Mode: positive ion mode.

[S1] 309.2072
93.070,"29.0" C7H9+;
99.044,"56.7" C5H7O2+;
107.086,"35.9" C8H11+;
109.065,"30.9" C7H9O+;
111.081,"28.0" C7H11O+ (loss of C11H18O3);
119.086,"29.7" C9H11+ (loss of C9H18O4);
121.101,"29.7";
123.081,"37.2";
135.081,"28.5";
145.101,"33.9" C11H13+ (loss of C7H16O4);
163.112,"31.4" C11H15O+ (loss of C7H14O3);
177.128,"38.8" C12H17O+ (loss of C6H12O3);
205.123,"39.9" C13H17O2+ (loss of C5H12O2);
273.149,"42.2";
291.123,"100.0";
291.160,"39.2";
291.196,"42.3" C18H27O3+ (loss of H2O);
309.205,"37.4" C18H29O4+ precursor
Tentative composition C18H29O4+. (p = 0.79). RT 216 s.

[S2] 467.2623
109.065,"1.9" C7H9O+;
165.089,"3.1" C8H14NaO2+;
251.126,"14.5" C12H20NaO4+;
265.141,"3.3" C13H22NaO4+;
291.157,"3.8" C15H24NaO4+ (loss of C8H16O4);
293.137,"2.8" C14H22NaO5+ (loss of C9H18O3);
295.152,"1.8" C14H24NaO5+ (loss of C9H16O3);
309.168,"8.6" C15H26NaO5+ (loss of C8H14O3);
335.184,"2.0" C17H28NaO5+ (loss of C6H12O3);
351.178,"15.8" C17H28NaO6+ (loss of C6H12O2);
365.194,"2.6" C18H30NaO6+ (loss of C5H10O2);
367.210,"2.3" C18H32NaO6+ (loss of C5H8O2);
391.209,"1.7" C20H32NaO6+ (loss of C3H8O2);
393.188,"1.7" C19H30NaO7+ (loss of C4H10O);
409.219,"6.8" C20H34NaO7+ (loss of C3H6O);
437.252,"1.8" C22H38NaO7+ (loss of CH2O);
449.252,"10.2" C23H38NaO7+ (loss of H2O);
467.262,"100.0" C23H40NaO8+ precursor
Ion C23H40NaO8+, likely [M+Na]+ of C23H40O8; structure open. This scan alone may not settle the call. (p = 0.76). RT 218 s.

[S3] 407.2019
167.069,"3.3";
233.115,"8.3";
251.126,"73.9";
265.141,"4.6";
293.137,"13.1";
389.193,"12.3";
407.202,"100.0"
Unknown. RT 218 s.

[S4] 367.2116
93.070,"13.6" C7H9+;
95.049,"10.4" C6H7O+;
95.086,"9.3" C7H11+;
99.044,"50.6" C5H7O2+;
107.086,"11.1" C8H11+;
109.065,"21.1" C7H9O+;
119.086,"8.5" C9H11+;
123.042,"8.2";
123.081,"15.0";
125.060,"9.2" C7H9O2+;
125.096,"11.3";
137.096,"11.9" C9H13O+;
165.091,"22.4" C10H13O2+;
225.110,"13.7";
267.157,"8.3";
335.184,"9.6";
349.201,"16.3" C20H29O5+ (loss of H2O);
367.211,"100.0" C20H31O6+ precursor
Ion C20H31O6+, likely [M+H]+ of C20H30O6; structure open. (p = 0.81). RT 219 s.

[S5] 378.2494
79.055,"17.9" C6H7+;
81.070,"26.5" C6H9+;
83.049,"100.0" C5H7O+;
85.065,"19.3" C5H9O+;
93.070,"25.0" C7H9+;
95.086,"27.4" C7H11+;
99.044,"41.4" C5H7O2+;
101.060,"77.5" C5H9O2+;
107.086,"47.7" C8H11+;
109.065,"37.8" C7H9O+;
123.081,"27.5";
125.096,"54.1";
127.112,"22.8" C8H15O+;
133.101,"23.9" C10H13+;
135.081,"18.9";
143.107,"19.5" C8H15O2+;
343.211,"42.9" C18H31O6+ (loss of H2O + NH3);
360.261,"19.8"
Ion C18H36NO7+, likely [M+NH4]+ of C18H32O7; structure open. (p = 0.80). RT 219 s.

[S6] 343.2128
81.070,"22.2" C6H9+;
83.049,"18.6" C5H7O+;
85.065,"18.3" C5H9O+;
93.070,"16.1" C7H9+;
95.086,"21.9" C7H11+;
99.044,"27.7" C5H7O2+;
107.086,"34.7" C8H11+;
109.065,"49.5" C7H9O+;
123.080,"15.6";
125.096,"27.8";
131.086,"16.2" C10H11+;
133.029,"38.3" C8H5O2+;
137.060,"60.2" C8H9O2+;
159.081,"16.7" C11H11O+ (loss of C7H20O5);
165.056,"21.9" C9H9O3+ (loss of C9H22O3);
166.063,"46.2" C9H10O3+•;
181.050,"100.0" C9H9O4+ (loss of C9H22O2);
325.143,"26.6"
Tentative composition C18H31O6+. This ion alone may not settle the call. (p = 0.88). RT 219 s.

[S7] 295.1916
93.070,"26.1" C7H9+;
95.086,"22.2" C7H11+;
99.044,"35.5" C5H7O2+ (loss of C12H20O2);
107.086,"27.2" C8H11+ (loss of C9H16O4);
109.065,"24.8" C7H9O+ (loss of C10H18O3);
125.060,"30.9" C7H9O2+ (loss of C10H18O2);
125.096,"54.9";
127.112,"24.0" C8H15O+ (loss of C9H12O3);
149.096,"23.2" C10H13O+ (loss of C7H14O3);
153.091,"26.6" C9H13O2+ (loss of C8H14O2);
167.107,"23.0" C10H15O2+ (loss of C7H12O2);
191.107,"21.6" C12H15O2+ (loss of C5H12O2);
205.121,"34.3";
209.118,"38.1" C12H17O3+ (loss of C5H10O);
237.092,"26.0";
249.110,"100.0";
277.180,"24.0" C17H25O3+ (loss of H2O);
295.189,"50.1" C17H27O4+ precursor
Ion formula C17H27O4+; adduct and structure open. (p = 0.98). RT 220 s.

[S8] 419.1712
93.070,"49.0" C7H9+;
95.049,"40.5" C6H7O+;
99.044,"43.5" C5H7O2+;
107.049,"40.0" C7H7O+;
107.086,"44.9" C8H11+;
109.065,"46.8" C7H9O+;
119.086,"36.7" C9H11+;
123.081,"43.4";
125.097,"54.8";
159.081,"37.0" C11H11O+;
167.071,"100.0" C9H11O3+;
181.050,"39.7" C9H9O4+;
217.086,"40.8" C13H13O3+;
315.087,"62.9" C17H15O6+ (loss of C5H12O2);
330.111,"65.7" C18H18O6+•;
361.201,"71.9";
401.159,"46.6" C22H25O7+ (loss of H2O);
401.231,"79.6"
Likely syringaresinol, COc1cc(C2OCC3C(c4cc(OC)c(O)c(OC)c4)OCC23)cc(OC)c1O or a close isomer (C22H26O8, [M+H]+). This scan alone may not settle the call. (p = 0.73). RT 220 s.
Possible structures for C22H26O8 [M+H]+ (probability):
- syringaresinol, COc1cc(C2OCC3C(c4cc(OC)c(O)c(OC)c4)OCC23)cc(OC)c1O 28%
- other 72%

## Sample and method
Study organism: Homo sapiens
Instrument: Q Exactive
Extract: ethanol
Material: surface swab
Setting: house
Project: Homechem LCMS data
